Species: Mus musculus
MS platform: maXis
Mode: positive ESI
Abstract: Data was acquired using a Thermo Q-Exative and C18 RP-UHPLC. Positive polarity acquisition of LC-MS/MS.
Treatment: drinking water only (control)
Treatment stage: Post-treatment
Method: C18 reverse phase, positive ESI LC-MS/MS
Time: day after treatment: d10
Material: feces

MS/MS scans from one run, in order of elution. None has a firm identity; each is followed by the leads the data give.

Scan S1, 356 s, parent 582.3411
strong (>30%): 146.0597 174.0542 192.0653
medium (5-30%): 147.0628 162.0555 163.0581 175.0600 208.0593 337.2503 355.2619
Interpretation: Best ion formula, uncertain: C34H48NO7+. A better scan would help confirm this.
Annotated peaks: 146.0597 = C9H8NO+; 162.0555 = C9H8NO2+; 174.0542 = C10H8NO2+; 192.0653 = C10H10NO3+; 208.0593 = C10H10NO4+; 337.2503 = C24H33O+; 355.2619 = C24H35O2+

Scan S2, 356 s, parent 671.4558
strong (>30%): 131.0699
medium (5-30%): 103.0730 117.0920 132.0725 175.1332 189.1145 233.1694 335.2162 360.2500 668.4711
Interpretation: Best ion formula, uncertain: C33H67O13+. A better scan would help confirm this.
Annotated peaks: 131.0699 = C6H11O3+; 175.1332 = C9H19O3+
Ranked candidates for C33H66O13 [M+H]+: CC(O)COC(C)COC(C)COC(C)COC(C)COC(C)COC(C)COC(C)COC(C)COC(C)COCCC(=O)O: 0.29; other: 0.71

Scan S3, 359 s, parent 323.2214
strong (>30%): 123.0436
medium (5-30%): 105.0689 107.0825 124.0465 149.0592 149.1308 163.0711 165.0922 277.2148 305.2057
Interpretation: C19H31O4+; most likely C19H30O4 as [M+H]+. No structure assigned. Some main peaks are unassigned, so the spectrum may be mixed.

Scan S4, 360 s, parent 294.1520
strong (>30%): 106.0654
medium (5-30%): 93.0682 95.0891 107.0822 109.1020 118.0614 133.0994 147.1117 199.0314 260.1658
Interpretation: C16H24NO2S+; most likely C16H23NO2S as [M+H]+. No structure assigned.
Annotated peaks: 106.0654 = C7H8N+ (loss of C9H16O2S); 109.1020 = C8H13+ (loss of C8H11NO2S)

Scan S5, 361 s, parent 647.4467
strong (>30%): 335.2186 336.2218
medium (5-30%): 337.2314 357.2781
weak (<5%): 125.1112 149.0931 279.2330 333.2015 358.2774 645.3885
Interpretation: Best ion formula, uncertain: C36H64NaO8+.
Annotated peaks: 333.2015 = C18H30NaO4+

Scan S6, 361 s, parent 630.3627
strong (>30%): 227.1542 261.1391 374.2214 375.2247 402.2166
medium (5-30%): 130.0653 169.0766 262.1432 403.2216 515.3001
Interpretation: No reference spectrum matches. No confident formula. Low-mass fragments fit 130.0653 C9H8N+.

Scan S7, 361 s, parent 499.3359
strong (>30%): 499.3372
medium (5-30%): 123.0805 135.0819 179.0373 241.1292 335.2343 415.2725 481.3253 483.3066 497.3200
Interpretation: Best ion formula, uncertain: C29H48NaO5+. A better scan would help confirm this.

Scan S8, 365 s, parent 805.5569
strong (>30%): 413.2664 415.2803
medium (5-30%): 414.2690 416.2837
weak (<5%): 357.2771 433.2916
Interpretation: [M+Na]+ of C48H78O8; a weak lead is CC(CCC(=O)O)C1CCC2C3C(O)CC4CC(OC(=O)CCC(C)C5CCC6C7C(O)CC8CC(O)CCC8(C)C7CC(O)C56C)CCC4(C)C3CCC12C or something close to it. Another ion of the same compound would help confirm this.
Annotated peaks: 415.2803 = C24H40NaO4+

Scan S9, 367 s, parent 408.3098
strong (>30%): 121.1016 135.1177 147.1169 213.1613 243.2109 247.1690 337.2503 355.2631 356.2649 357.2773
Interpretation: The ion is C24H42NO4+. Likely class: Steroids and steroid derivatives.
Annotated peaks: 121.1016 = C9H13+; 147.1169 = C11H15+; 243.2109 = C18H27+ (loss of C6H15NO4); 247.1690 = C16H23O2+ (loss of C8H19NO2); 337.2503 = C24H33O+ (loss of H9NO3); 355.2631 = C24H35O2+ (loss of 2 H2O + NH3)

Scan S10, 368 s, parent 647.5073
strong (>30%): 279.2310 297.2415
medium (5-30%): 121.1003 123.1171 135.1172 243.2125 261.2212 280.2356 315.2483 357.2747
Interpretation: Best ion formula, uncertain: C36H71O9+.
Annotated peaks: 121.1003 = C9H13+; 123.1171 = C9H15+; 135.1172 = C10H15+; 261.2212 = C18H29O+; 279.2310 = C18H31O2+; 297.2415 = C18H33O3+

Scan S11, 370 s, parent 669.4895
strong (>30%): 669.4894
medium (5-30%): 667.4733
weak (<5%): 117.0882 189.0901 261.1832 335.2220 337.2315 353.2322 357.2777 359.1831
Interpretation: Best ion formula, uncertain: C36H70NaO9+. Another ion of the same compound would help confirm this.

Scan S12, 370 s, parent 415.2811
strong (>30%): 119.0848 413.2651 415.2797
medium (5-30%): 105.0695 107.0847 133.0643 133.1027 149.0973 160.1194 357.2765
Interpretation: Best ion formula, uncertain: C24H40NaO4+.

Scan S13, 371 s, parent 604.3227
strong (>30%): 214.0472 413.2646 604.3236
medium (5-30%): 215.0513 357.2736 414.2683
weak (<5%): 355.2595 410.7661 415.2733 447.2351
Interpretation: Best ion formula, uncertain: C34H47NNaO7+.
Annotated peaks: 214.0472 = C10H9NNaO3+; 357.2736 = C22H38NaO2+; 413.2646 = C24H38NaO4+ (loss of C10H9NO3); 604.3236 = C34H47NNaO7+ (precursor)
Ranked candidates for C34H47NO7 [M+Na]+: CC(CCC(=O)O)C1CCC2C3C(O)CC4CC(OC(=O)CC5C(=O)Nc6ccccc65)CCC4(C)C3CC(O)C12C (in silico): 0.23; other: 0.77

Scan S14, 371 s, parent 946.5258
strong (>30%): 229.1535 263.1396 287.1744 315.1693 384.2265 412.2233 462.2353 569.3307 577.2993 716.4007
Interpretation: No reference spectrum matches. No confident formula.

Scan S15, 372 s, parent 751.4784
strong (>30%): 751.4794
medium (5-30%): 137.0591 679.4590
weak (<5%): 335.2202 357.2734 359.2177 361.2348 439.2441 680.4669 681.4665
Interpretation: Best ion formula, uncertain: C36H72NaO14+. Another ion of the same compound would help confirm this.
Annotated peaks: 137.0591 = C8H9O2+; 751.4794 = C36H72NaO14+ (precursor)

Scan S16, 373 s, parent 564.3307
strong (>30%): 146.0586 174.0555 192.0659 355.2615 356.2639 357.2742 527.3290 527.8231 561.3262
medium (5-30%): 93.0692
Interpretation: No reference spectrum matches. No confident formula. Low-mass fragments fit 93.0692 C7H9+.

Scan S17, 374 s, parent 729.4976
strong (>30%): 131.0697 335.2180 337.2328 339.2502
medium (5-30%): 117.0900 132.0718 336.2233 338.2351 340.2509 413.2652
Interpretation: Best ion formula, uncertain: C36H73O14+. A better scan would help confirm this.
Annotated peaks: 117.0900 = C6H13O2+; 131.0697 = C6H11O3+; 339.2502 = C20H35O4+
Ranked candidates for C36H72O14 [M+H]+: CC(O)COC(C)COC(C)COC(C)COC(C)COC(C)COC(C)COC(C)COC(C)COC(C)COC(C)COCCC(=O)O: 0.15; other: 0.85

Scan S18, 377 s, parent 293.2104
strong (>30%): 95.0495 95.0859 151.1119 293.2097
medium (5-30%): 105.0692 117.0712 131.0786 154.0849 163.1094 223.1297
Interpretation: Best ion formula, uncertain: C18H29O3+. Some main peaks are unassigned, so the spectrum may be mixed.

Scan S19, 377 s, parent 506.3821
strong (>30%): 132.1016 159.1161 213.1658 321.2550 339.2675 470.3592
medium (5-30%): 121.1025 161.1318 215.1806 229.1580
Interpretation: [M+H]+ of C30H51NO5; probably leucinodeoxycholic acid, CC(C)CC(NC(=O)CCC(C)C1CCC2C3CCC4CC(O)CCC4(C)C3CC(O)C12C)C(=O)O or a near isomer. Likely class: Steroids and steroid derivatives.
Annotated peaks: 132.1016 = C6H14NO2+; 159.1161 = C12H15+; 161.1318 = C12H17+; 229.1580 = C16H21O+; 470.3592 = C30H48NO3+ (loss of 2 H2O)
Ranked candidates for C30H51NO5 [M+H]+: leucinodeoxycholic acid, CC(C)CC(NC(=O)CCC(C)C1CCC2C3CCC4CC(O)CCC4(C)C3CC(O)C12C)C(=O)O: 0.72; Ile-DCA, CCC(C)C(NC(=O)CCC(C)C1CCC2C3CCC4CC(O)CCC4(C)C3CC(O)C12C)C(=O)O: 0.03; other: 0.25

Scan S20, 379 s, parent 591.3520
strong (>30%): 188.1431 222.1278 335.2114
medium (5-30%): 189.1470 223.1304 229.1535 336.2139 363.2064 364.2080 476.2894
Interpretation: Best ion formula, uncertain: C34H47N4O5+.
Annotated peaks: 188.1431 = C13H18N+; 222.1278 = C16H16N+; 229.1535 = C11H21N2O3+; 335.2114 = C22H27N2O+; 363.2064 = C23H27N2O2+; 476.2894 = C29H38N3O3+ (loss of C5H9NO2)

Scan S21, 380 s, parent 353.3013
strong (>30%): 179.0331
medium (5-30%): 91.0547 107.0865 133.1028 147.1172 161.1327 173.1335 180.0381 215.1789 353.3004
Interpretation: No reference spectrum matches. No confident formula. Low-mass fragments fit 147.1172 C11H15+, 91.0547 C7H7+.

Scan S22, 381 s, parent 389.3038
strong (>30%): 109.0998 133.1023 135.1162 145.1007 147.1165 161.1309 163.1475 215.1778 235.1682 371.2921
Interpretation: The ion is C25H41O3+. Likely class: Steroids and steroid derivatives.
Annotated peaks: 109.0998 = C8H13+; 135.1162 = C10H15+; 145.1007 = C11H13+; 147.1165 = C11H15+; 163.1475 = C12H19+; 215.1778 = C16H23+ (loss of C9H18O3); 235.1682 = C15H23O2+ (loss of C10H18O); 371.2921 = C25H39O2+ (loss of H2O)
Ranked candidates for C25H42O4 [M+H-H2O]+: Methyl Deoxycholate, COC(=O)CCC(C)C1CCC2C3CCC4CC(O)CCC4(C)C3CC(O)C12C: 0.23; COC1CCC2(C)C(CCC3C2CC(O)C2(C)C(C(C)CCC(=O)O)CCC32)C1: 0.03; other: 0.74

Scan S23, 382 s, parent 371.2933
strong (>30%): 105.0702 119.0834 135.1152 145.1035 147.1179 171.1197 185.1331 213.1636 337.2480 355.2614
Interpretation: The ion is C25H39O2+.

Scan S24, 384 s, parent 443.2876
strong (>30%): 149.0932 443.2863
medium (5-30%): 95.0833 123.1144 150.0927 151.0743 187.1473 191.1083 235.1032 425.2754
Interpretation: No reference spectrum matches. No confident formula. Losses from the precursor: H2O to 425.2754.

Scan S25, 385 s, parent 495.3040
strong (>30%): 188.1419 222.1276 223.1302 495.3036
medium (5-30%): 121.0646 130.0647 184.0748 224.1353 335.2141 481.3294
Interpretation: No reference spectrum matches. No confident formula. Low-mass fragments fit 130.0647 C9H8N+.

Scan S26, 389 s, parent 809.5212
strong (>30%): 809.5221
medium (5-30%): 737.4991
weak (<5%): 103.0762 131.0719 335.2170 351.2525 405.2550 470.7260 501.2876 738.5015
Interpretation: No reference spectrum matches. No confident formula. Low-mass fragments fit 103.0762 C5H11O2+.

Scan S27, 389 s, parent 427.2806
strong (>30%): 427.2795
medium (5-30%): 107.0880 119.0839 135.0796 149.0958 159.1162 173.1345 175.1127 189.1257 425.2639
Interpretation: Best ion formula, uncertain: C25H40NaO4+. Another ion of the same compound would help confirm this.

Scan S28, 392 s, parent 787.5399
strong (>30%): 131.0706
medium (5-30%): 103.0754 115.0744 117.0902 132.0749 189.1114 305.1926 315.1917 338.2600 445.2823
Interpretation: Best ion formula, uncertain: C39H79O15+.
Annotated peaks: 103.0754 = C5H11O2+; 115.0744 = C6H11O2+; 117.0902 = C6H13O2+; 131.0706 = C6H11O3+; 189.1114 = C9H17O4+
Ranked candidates for C39H78O15 [M+H]+: CC(O)COC(C)COC(C)COC(C)COC(C)COC(C)COC(C)COC(C)COC(C)COC(C)COC(C)COC(C)COCCC(=O)O: 0.20; other: 0.80

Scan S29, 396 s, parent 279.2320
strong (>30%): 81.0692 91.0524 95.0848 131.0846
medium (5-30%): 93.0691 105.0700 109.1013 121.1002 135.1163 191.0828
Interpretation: Probably FA 18:3, C18H30O2, as [M+H]+.
Annotated peaks: 81.0692 = C6H9+ (loss of C12H22O2); 93.0691 = C7H9+ (loss of C11H22O2); 95.0848 = C7H11+ (loss of C11H20O2); 105.0700 = C8H9+ (loss of C10H22O2); 109.1013 = C8H13+ (loss of C10H18O2); 121.1002 = C9H13+ (loss of C9H18O2); 131.0846 = C10H11+ (loss of C8H20O2); 135.1163 = C10H15+ (loss of C8H16O2)

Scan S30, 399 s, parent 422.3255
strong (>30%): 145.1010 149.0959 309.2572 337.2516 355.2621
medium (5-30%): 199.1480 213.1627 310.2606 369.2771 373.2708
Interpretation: [M+NH4]+ of C25H40O4; probably methyl (3alpha)-3-hydroxy-12-oxocholan-24-oate, COC(=O)CCC(C)C1CCC2C3CCC4CC(O)CCC4(C)C3CC(=O)C12C or a near isomer. Likely class: Steroids and steroid derivatives.
Annotated peaks: 145.1010 = C11H13+; 149.0959 = C10H13O+; 199.1480 = C15H19+; 213.1627 = C16H21+; 309.2572 = C23H33+ (loss of C2H11NO4); 337.2516 = C24H33O+ (loss of CH11NO3); 355.2621 = C24H35O2+ (loss of CH9NO2); 369.2771 = C25H37O2+ (loss of 2 H2O + NH3); 373.2708 = C24H37O3+ (loss of CH7NO)
Ranked candidates for C25H40O4 [M+NH4]+: methyl (3alpha)-3-hydroxy-12-oxocholan-24-oate, COC(=O)CCC(C)C1CCC2C3CCC4CC(O)CCC4(C)C3CC(=O)C12C: 0.34; COC1CCC2(C)C(CCC3C2CC(=O)C2(C)C(C(C)CCC(=O)O)CCC32)C1: 0.09; COC(=O)CCC(C)C1CCC2C3CCC4CCCCC4(C)C3C(O)C(=O)C12C: 0.03; other: 0.54

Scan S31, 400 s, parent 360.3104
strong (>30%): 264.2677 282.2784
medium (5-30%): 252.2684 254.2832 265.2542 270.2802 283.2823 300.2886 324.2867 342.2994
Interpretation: Tentatively the lipid Cer 20:0;O3 (C20H41NO4, [M+H]+).
Annotated peaks: 252.2684 = C17H34N+ (loss of C3H8O4); 254.2832 = C17H36N+ (loss of C3H6O4); 264.2677 = C18H34N+ (loss of C2H8O4); 270.2802 = C17H36NO+ (loss of C3H6O3); 282.2784 = C18H36NO+ (loss of C2H6O3); 300.2886 = C18H38NO2+ (loss of C2H4O2); 324.2867 = C20H38NO2+ (loss of 2 H2O); 342.2994 = C20H40NO3+ (loss of H2O)

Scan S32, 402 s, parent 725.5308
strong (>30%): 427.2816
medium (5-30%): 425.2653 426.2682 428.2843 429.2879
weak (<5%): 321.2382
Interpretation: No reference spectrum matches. Candidate ion formulas, none certain: C40H73N2O9+ (score 0.22, explains 92%).

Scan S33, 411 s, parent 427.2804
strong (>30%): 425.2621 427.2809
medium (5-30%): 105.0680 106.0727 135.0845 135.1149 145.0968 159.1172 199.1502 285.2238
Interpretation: The ion is C25H40NaO4+. Another ion of the same compound would help confirm this.

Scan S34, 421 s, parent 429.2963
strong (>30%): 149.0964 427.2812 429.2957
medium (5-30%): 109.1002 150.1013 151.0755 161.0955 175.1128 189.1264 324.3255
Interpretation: Best ion formula, uncertain: C27H41O4+. This spectrum alone may not be enough to confirm it.
Annotated peaks: 109.1002 = C8H13+; 149.0964 = C10H13O+; 151.0755 = C9H11O2+; 161.0955 = C11H13O+; 189.1264 = C13H17O+; 429.2957 = C27H41O4+ (precursor)
